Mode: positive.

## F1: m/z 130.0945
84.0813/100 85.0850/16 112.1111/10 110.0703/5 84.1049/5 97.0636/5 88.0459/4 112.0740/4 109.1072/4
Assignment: No confident formula. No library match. Elutes at 0.6 min.

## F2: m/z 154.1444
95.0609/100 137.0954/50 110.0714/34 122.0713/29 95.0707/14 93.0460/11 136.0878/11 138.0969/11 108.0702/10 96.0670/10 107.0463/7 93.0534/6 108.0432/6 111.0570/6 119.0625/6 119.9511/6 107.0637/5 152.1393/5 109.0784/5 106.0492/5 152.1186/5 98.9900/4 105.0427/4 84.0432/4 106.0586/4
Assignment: Precursor loses C3H9N to 95.0707. No confident formula. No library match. Elutes at 0.7 min.

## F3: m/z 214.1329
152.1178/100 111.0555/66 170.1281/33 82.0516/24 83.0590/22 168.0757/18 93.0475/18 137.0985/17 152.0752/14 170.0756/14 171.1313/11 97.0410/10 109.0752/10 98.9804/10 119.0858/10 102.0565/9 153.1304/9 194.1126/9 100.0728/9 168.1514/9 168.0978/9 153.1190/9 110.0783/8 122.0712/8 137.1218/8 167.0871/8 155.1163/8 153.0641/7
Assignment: Low-mass fragments fit 97.0410 C4H5N2O+. Ranked ion formulas (unconfirmed): C8H16N5O2+ 0.08. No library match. Elutes at 0.7 min.
